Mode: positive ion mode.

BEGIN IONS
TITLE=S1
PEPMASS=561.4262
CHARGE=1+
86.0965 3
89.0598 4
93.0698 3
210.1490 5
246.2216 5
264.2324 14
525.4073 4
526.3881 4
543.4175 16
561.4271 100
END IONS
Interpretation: Ion formula probably C33H57N2O5+. RT 5.2 min.
Peak formulas, by exact mass: 86.0965 C5H12N+ | 93.0698 C7H9+ | 210.1490 C12H20NO2+ | 246.2216 C17H28N+ | 264.2324 C17H30NO+ | 526.3881 C33H52NO4+ (loss of H2O + NH3) | 543.4175 C33H55N2O4+ (loss of H2O) | 561.4271 precursor

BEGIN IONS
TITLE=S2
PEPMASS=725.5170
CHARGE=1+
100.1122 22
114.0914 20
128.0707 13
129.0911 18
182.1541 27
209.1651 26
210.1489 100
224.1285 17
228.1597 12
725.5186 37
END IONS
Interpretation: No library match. No confident formula. Low-mass fragments fit 129.0911 C7H13O2+, 128.0707 C6H10NO2+, 114.0914 C6H12NO+, 100.1122 C6H14N+. RT 5.7 min.

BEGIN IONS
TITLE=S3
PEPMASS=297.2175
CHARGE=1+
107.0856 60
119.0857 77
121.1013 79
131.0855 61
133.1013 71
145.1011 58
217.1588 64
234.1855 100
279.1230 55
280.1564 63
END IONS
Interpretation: Ion formula probably C16H29N2O3+. The call may need more than this one scan. RT 5.7 min.
Peak formulas, by exact mass: 107.0856 C8H11+ (loss of C8H18N2O3) | 119.0857 C9H11+ (loss of C7H18N2O3) | 131.0855 C10H11+ (loss of C6H18N2O3) | 217.1588 C15H21O+ (loss of CH8N2O2) | 234.1855 C15H24NO+ (loss of CH5NO2)

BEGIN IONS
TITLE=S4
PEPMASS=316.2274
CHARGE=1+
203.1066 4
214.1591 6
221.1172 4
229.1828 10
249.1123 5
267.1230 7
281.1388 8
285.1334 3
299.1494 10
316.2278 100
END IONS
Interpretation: Ion formula probably C20H30NO2+. The call may need more than this one scan. RT 6.0 min.

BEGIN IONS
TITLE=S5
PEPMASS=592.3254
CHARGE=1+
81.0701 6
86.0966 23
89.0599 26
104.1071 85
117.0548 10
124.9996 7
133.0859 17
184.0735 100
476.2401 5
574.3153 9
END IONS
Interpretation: Ion formula probably C28H51NO10P+. RT 6.1 min.
Peak formulas, by exact mass: 81.0701 C6H9+ | 86.0966 C5H12N+ | 89.0599 C4H9O2+ | 104.1071 C5H14NO+ | 117.0548 C5H9O3+ | 124.9996 C2H6O4P+ | 184.0735 C5H15NO4P+ | 476.2401 C22H39NO8P+ (loss of C6H12O2) | 574.3153 C28H49NO9P+ (loss of H2O)
Possible structures for C28H50NO10P [M+H]+ (probability): 2-(prostaglandin E2)-glycero-3-phosphocholine, CCCCCC(O)C=CC1C(O)CC(=O)C1CC=CCCCC(=O)OC(CO)COP(=O)([O-])OCC[N+](C)(C)C (0.30) | 2-(prostaglandin H2)-glycero-3-phosphocholine, CCCCCC(O)C=CC1C2CC(OO2)C1CC=CCCCC(=O)OC(CO)COP(=O)([O-])OCC[N+](C)(C)C (0.20) | other (0.50)

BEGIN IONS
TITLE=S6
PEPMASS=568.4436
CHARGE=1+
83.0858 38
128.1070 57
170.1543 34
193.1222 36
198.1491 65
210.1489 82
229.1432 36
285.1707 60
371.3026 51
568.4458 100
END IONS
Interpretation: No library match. No confident formula. Low-mass fragments fit 170.1543 C10H20NO+, 128.1070 C7H14NO+, 83.0858 C6H11+. RT 6.3 min.

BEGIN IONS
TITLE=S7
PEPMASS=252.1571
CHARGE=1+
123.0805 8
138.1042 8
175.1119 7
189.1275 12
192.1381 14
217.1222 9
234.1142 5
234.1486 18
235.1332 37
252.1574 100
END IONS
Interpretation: Composition C12H23NNaO3+; not identified further. Another ion of the same compound would help confirm this. RT 6.5 min.

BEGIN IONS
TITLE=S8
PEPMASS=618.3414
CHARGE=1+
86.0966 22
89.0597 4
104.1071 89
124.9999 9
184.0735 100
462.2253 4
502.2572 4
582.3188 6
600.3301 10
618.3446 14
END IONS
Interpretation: Ion C30H53NO10P+, likely [M+H]+ of C30H52NO10P; structure open. Class: Glycerophospholipids. RT 6.6 min.
Peak formulas, by exact mass: 86.0966 C5H12N+ | 104.1071 C5H14NO+ | 124.9999 C2H6O4P+ | 184.0735 C5H15NO4P+ | 462.2253 C21H37NO8P+ (loss of C9H16O2) | 502.2572 C24H41NO8P+ (loss of C6H12O2) | 582.3188 C30H49NO8P+ (loss of 2 H2O) | 600.3301 C30H51NO9P+ (loss of H2O) | 618.3446 precursor

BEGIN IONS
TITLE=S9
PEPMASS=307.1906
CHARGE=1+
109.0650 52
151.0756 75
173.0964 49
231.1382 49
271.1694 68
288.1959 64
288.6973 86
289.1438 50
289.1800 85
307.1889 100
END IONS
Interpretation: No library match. No confident formula. Losses from the precursor: H2O to 289.1800, 2 H2O to 271.1694. Low-mass fragments fit 151.0756 C9H11O2+, 109.0650 C7H9O+. RT 6.6 min.

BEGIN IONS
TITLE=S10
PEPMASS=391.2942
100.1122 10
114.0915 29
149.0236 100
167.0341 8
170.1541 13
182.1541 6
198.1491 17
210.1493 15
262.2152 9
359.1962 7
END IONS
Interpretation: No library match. No confident formula. Low-mass fragments fit 170.1541 C10H20NO+, 114.0915 C6H12NO+, 100.1122 C6H14N+. RT 6.6 min.

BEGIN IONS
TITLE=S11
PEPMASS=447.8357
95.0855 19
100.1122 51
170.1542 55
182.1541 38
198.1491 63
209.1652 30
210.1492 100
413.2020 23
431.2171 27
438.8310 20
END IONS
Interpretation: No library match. No confident formula. Low-mass fragments fit 170.1542 C10H20NO+, 100.1122 C6H14N+, 95.0855 C7H11+. RT 6.7 min.

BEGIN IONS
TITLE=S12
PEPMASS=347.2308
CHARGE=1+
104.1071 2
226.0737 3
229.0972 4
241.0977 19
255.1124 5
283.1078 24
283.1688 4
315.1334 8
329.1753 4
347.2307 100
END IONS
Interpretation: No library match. No confident formula. Low-mass fragments fit 104.1071 C5H14NO+. RT 6.8 min.

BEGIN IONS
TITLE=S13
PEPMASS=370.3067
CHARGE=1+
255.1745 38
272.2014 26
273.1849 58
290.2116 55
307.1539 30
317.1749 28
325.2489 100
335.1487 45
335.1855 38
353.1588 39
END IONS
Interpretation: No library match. No confident formula. Losses from the precursor: C2H7N to 325.2489. RT 6.8 min.

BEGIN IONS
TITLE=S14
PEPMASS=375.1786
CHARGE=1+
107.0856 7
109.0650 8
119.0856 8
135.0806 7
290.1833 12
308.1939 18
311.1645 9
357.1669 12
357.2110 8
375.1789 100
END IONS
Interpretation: Ion formula probably C19H28NaO6+. Another ion of the same compound would help confirm this. RT 6.9 min.
Peak formulas, by exact mass: 107.0856 C8H11+ | 109.0650 C7H9O+ | 119.0856 C9H11+ | 135.0806 C9H11O+ | 357.1669 C19H26NaO5+ (loss of H2O) | 375.1789 precursor

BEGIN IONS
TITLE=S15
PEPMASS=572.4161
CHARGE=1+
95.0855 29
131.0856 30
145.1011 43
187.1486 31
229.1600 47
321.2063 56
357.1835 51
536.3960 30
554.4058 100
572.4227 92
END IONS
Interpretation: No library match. No confident formula. Losses from the precursor: H2O to 554.4058, 2 H2O to 536.3960. Low-mass fragments fit 131.0856 C10H11+, 95.0855 C7H11+. RT 7.1 min.

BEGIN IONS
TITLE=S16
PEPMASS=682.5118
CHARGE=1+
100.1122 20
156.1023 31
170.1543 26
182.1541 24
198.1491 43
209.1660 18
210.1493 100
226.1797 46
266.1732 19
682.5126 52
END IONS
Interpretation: Ion C36H68N5O7+, likely [M+H]+ of C36H67N5O7; structure open. RT 7.2 min.
Peak formulas, by exact mass: 100.1122 C6H14N+ | 156.1023 C8H14NO2+ | 170.1543 C10H20NO+ | 182.1541 C11H20NO+ | 198.1491 C11H20NO2+ | 209.1660 C12H21N2O+ | 210.1493 C12H20NO2+ | 226.1797 C13H24NO2+ | 682.5126 precursor

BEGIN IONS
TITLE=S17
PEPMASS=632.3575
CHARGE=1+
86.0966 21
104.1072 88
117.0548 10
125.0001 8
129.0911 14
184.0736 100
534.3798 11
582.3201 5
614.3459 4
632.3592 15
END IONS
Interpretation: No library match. Tentative formulas, best first: C31H55NO10P+, score 0.38. Losses from the precursor: H3PO4 to 534.3798. Low-mass fragments fit 129.0911 C7H13O2+, 117.0548 C5H9O3+, 104.1072 C5H14NO+, 86.0966 C5H12N+. RT 7.3 min.

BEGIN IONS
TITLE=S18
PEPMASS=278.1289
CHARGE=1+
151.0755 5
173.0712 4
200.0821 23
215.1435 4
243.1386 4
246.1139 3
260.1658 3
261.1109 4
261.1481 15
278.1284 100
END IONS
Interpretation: Likely Coelenteramine, Nc1ncc(-c2ccc(O)cc2)nc1Cc1ccccc1 or a close isomer (C17H15N3O, [M+H]+). RT 7.3 min.

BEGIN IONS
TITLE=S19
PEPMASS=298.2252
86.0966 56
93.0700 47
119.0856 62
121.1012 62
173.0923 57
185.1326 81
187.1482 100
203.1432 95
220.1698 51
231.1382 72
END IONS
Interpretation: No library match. No confident formula. Low-mass fragments fit 119.0856 C9H11+, 93.0700 C7H9+, 86.0966 C5H12N+. RT 7.4 min.

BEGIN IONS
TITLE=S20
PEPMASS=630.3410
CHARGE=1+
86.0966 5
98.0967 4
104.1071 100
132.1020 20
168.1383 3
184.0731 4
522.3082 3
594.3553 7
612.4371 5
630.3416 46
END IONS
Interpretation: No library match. Tentative formulas, best first: C31H53NO10P+, score 0.16. Low-mass fragments fit 132.1020 C6H14NO2+, 104.1071 C5H14NO+, 86.0966 C5H12N+. RT 8.2 min.

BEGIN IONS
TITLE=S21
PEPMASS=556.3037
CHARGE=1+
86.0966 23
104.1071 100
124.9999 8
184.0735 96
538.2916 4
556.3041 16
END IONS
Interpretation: Ion C28H47NO8P+, likely [M+H]+ of C28H46NO8P; structure open. Class: Glycerophospholipids. RT 8.5 min.
Peak formulas, by exact mass: 86.0966 C5H12N+ | 104.1071 C5H14NO+ | 124.9999 C2H6O4P+ | 184.0735 C5H15NO4P+ | 556.3041 precursor

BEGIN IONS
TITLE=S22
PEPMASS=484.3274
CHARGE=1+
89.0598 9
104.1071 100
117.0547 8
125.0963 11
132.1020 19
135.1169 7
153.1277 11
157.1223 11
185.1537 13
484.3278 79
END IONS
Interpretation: Ion formula probably C26H46NO7+. RT 9.1 min.
Peak formulas, by exact mass: 104.1071 C5H14NO+ | 117.0547 C5H9O3+ | 125.0963 C8H13O+ | 132.1020 C6H14NO2+ | 135.1169 C10H15+ | 153.1277 C10H17O+ | 157.1223 C9H17O2+ | 185.1537 C11H21O2+ | 484.3278 precursor

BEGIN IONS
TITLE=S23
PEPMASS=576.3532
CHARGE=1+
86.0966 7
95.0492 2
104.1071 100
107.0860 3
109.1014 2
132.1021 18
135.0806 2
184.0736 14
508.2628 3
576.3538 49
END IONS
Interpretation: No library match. Tentative formulas, best first: C32H50NO8+, score 0.78. Low-mass fragments fit 132.1021 C6H14NO2+, 104.1071 C5H14NO+, 86.0966 C5H12N+. RT 9.1 min.

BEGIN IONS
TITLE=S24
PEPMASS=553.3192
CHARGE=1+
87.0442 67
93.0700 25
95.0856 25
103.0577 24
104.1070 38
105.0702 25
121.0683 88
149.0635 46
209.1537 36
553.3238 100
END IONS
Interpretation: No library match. No confident formula. Low-mass fragments fit 105.0702 C8H9+, 104.1070 C5H14NO+, 95.0856 C7H11+, 93.0700 C7H9+, 87.0442 C4H7O2+. RT 9.6 min.

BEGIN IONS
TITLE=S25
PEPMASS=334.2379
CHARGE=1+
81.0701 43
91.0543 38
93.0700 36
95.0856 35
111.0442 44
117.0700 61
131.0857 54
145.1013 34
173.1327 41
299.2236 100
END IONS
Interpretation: Ion C20H32NO3+, likely [M+NH4]+ of C20H28O3; structure open. RT 10.2 min.
Peak formulas, by exact mass: 81.0701 C6H9+ | 91.0543 C7H7+ | 93.0700 C7H9+ | 95.0856 C7H11+ | 111.0442 C6H7O2+ | 117.0700 C9H9+ | 131.0857 C10H11+ | 173.1327 C13H17+ (loss of C7H15NO3)

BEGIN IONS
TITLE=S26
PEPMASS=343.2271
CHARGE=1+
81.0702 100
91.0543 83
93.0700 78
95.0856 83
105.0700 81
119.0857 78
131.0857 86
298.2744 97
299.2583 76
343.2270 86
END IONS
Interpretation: Ion C22H31O3+, likely [M+H]+ of C22H30O3; structure open. RT 10.3 min.
Peak formulas, by exact mass: 81.0702 C6H9+ | 91.0543 C7H7+ | 93.0700 C7H9+ | 95.0856 C7H11+ | 105.0700 C8H9+ | 119.0857 C9H11+ | 131.0857 C10H11+ | 343.2270 precursor
Possible structures (probability): Iloprost, CC#CCC(C)C(O)C=CC1C(O)CC2CC(=CCCCC(=O)O)CC21 as [M+H-H2O]+ (0.11) | CC12CCC3C(CC(O)C45CC4CCC35C)C1CCC21C=CC(=O)O1 as [M+H]+ (0.04) | CCC=CCC1OC1=CC=CCC=CCC=CCC=CCCC(=O)O as [M+H]+ (0.03) | other (0.82)

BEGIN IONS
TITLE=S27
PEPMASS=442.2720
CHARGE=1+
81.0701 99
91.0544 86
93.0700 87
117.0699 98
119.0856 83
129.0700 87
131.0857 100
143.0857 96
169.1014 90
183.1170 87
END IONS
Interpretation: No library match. Tentative formulas, best first: C23H41NO5P+, score 0.74. The first would be C23H40NO5P as [M+H]+. Under C23H41NO5P+: main product ions: 183.1170 C14H15+, 169.1014 C13H13+, 143.0857 C11H11+, 131.0857 C10H11+, 129.0700 C10H9+, 119.0856 C9H11+, 117.0699 C9H9+, 93.0700 C7H9+, 91.0544 C7H7+, 81.0701 C6H9+. RT 10.6 min.

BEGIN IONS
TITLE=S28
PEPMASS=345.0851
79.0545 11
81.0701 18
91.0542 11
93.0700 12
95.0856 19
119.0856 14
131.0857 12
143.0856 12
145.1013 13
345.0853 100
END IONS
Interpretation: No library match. Tentative formulas, best first: C14H18ClN2O6+, score 0.20; C13H18N2O7P+, score 0.14. Low-mass fragments fit 143.0856 C11H11+, 131.0857 C10H11+, 119.0856 C9H11+, 95.0856 C7H11+, 93.0700 C7H9+, 91.0542 C7H7+, 81.0701 C6H9+, 79.0545 C6H7+. RT 10.7 min.

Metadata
Source given for the study: Ocean Environmental Samples
MS platform: Q Exactive
Study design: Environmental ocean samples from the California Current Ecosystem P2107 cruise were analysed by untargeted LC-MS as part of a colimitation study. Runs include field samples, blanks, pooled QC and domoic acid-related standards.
Method: Q Exactive
Data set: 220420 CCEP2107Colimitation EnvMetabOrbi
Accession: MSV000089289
